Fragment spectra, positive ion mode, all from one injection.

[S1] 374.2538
Medium:
126.0997
Very strong:
88.1120 [C5H14N+]
-> Tentative composition C19H36NO6+. A better scan would help confirm this. The spectrum may be mixed. It comes off at 1129 s. Energy setting: 30.

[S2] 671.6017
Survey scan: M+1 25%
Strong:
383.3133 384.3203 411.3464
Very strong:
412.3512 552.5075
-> Ion formula C40H80NO6+; adduct and structure open. What was isolated is the M+1 isotope of that ion. It comes off at 1129 s. Energy setting: 30.

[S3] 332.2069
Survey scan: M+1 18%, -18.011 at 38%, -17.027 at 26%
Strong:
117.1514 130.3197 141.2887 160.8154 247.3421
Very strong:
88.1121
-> Tentative composition C16H30NO6+. This ion alone may not settle the call. Much of the strong signal is not assigned to this ion. It comes off at 1130 s. Energy setting: 30.

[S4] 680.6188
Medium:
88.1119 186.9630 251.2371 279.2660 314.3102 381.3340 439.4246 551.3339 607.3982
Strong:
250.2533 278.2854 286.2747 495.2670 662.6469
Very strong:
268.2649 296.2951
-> Ion formula C42H82NO5+; adduct and structure open. A better scan would help confirm this. The spectrum may be mixed. It comes off at 1128 s. Energy setting: 30.

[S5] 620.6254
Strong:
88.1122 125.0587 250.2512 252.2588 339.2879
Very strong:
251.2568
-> Tentative composition C41H80NO2+. What was isolated is the M+2 isotope of that ion. It comes off at 1128 s. Energy setting: 30.

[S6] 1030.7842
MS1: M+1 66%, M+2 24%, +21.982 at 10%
Weak:
117.0698 [C9H9+] 119.0860 [C9H11+] 131.0858 [C10H11+] 133.1017 [C10H13+] 135.1164 [C10H15+] 145.1012 [C11H13+] 149.1330 [C11H17+] 265.2530 [C18H33O+] 624.5123 [C37H71NO4P+]
Medium:
109.1012 [C8H13+] 121.1016 [C9H13+]
Strong:
339.2893 [C21H39O3+]
Very strong:
310.3106 [C20H40NO+] 623.5034 [C41H67O4+]
-> Likely formula C61H108NO9P ([M+H]+, ion C61H109NO9P+). It comes off at 1129 s. Energy setting: 30.
Possible structures for C61H108NO9P [M+H]+ (probability): CCC=CCC=CCC=CCC=CCC=CCCCC(=O)OC(COC(=O)CCCCCCCC=CCCCCCCCC)COP(=O)(O)OCCNC(=O)CCCCCCCCCCCCCCCCC, p=0.28; CCC=CCC=CCC=CCC=CCC=CCCCC(=O)OCC(COP(=O)(O)OCCNC(=O)CCCCCCCCCCCCCCCCC)OC(=O)CCCCCCCC=CCCCCCCCC, p=0.19; none of these, p=0.53

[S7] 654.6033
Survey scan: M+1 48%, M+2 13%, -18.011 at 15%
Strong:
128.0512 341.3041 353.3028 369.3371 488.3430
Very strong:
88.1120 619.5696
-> Ion formula C40H80NO5+; adduct and structure open. It comes off at 1130 s. Energy setting: 30.

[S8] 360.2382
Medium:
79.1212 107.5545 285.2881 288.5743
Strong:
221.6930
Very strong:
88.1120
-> Tentative composition C18H34NO6+. A better scan would help confirm this. Much of the strong signal is not assigned to this ion. The spectrum may be mixed. It comes off at 1130 s. Energy setting: 30.

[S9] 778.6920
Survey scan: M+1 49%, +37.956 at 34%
Weak:
111.9379 169.9776 184.0738
Very strong:
88.1120 [C5H14N+]
-> Tentative composition C48H92NO6+. It comes off at 1130 s. Energy setting: 30.

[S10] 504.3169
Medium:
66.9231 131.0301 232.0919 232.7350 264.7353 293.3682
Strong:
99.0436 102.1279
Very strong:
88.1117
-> Fragments with one fitting formula: 102.1279 C6H16N+, 99.0436 C5H7O2+, 88.1117 C5H14N+. The spectrum may be mixed. It comes off at 1129 s. Energy setting: 30.

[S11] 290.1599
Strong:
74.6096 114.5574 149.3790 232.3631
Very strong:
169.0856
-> Tentative composition C13H24NO6+. A better scan would help confirm this. The spectrum may be mixed. It comes off at 1130 s. Energy setting: 30.

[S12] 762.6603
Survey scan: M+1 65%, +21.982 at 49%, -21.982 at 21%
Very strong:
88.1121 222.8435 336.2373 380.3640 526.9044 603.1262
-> Tentative composition C47H88NO6+. A better scan would help confirm this. It comes off at 1129 s. Energy setting: 30.

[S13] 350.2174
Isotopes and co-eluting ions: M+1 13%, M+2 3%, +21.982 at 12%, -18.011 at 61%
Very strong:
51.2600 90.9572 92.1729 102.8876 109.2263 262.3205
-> Ion formula C16H32NO7+; adduct and structure open. A better scan would help confirm this. Much of the strong signal is not assigned to this ion. It comes off at 1128 s. Energy setting: 30.

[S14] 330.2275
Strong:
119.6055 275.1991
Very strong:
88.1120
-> Ion formula C17H32NO5+; adduct and structure open. A better scan would help confirm this. Much of the strong signal is not assigned to this ion. The spectrum may be mixed. It comes off at 1129 s. Energy setting: 30.

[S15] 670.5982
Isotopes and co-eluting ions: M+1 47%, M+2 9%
Weak:
83.0855 [C6H11+] 88.1120 89.9042 95.0856 [C7H11+] 215.0894 384.3204 410.8762
Medium:
85.0648 [C5H9O+] 109.1010 [C8H13+] 652.6474
Strong:
551.5029 [C35H67O4+]
Very strong:
383.3153 [C23H43O4+] 411.3475
-> Ion formula C40H80NO6+; adduct and structure open. It comes off at 1128 s. Energy setting: 30.

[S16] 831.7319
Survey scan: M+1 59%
Very strong:
184.0732 [C5H15NO4P+]
-> Ion formula C48H100N2O6P+; adduct and structure open. Likely class: Sphingolipids. A better scan would help confirm this. It comes off at 1128 s. Energy setting: 30.

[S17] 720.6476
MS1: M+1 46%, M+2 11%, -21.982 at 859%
Weak:
80.0724 88.1114 [C5H14N+] 95.0853 [C7H11+] 109.1012 [C8H13+] 121.1012 [C9H13+] 186.0119 195.1747 [C13H23O+] 255.2391 297.2424 [C18H33O3+] 420.7650 463.3796 491.4071 [C29H56NaO4+] 519.4370 [C31H60NaO4+] 568.3372
Very strong:
720.6478 [precursor]
-> Tentative composition C43H87NNaO5+. This ion alone may not settle the call. It comes off at 1128 s. Energy setting: 30.

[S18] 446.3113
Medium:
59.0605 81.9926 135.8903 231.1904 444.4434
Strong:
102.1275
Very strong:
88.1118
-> Fragments with one fitting formula: 102.1275 C6H16N+, 88.1118 C5H14N+, 59.0605 C2H7N2+. The spectrum may be mixed. It comes off at 1129 s. Energy setting: 30.

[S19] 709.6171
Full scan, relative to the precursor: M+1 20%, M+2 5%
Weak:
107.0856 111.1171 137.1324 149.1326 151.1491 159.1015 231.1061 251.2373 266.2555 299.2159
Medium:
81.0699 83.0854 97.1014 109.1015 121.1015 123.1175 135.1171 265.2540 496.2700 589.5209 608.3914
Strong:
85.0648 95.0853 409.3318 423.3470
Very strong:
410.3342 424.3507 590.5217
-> Ion formula C43H82NO6+; adduct and structure open. Likely class: Glycerolipids. What was isolated is the M+1 isotope of that ion. It comes off at 1127 s. Energy setting: 30.

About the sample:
Sample origin: Caenorhabditis elegans
Acquired on: Thermo Orbitrap ID-X Tribrid
Time: day 1 adult
Genotype: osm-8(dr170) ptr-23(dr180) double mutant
Method: positive mode lipidomics, C18
Material: whole worms (day 1 adults)
Medium: NGM plates with OP50, 51 mM NaCl
Run details: sample source: C.Elegans tissue
Data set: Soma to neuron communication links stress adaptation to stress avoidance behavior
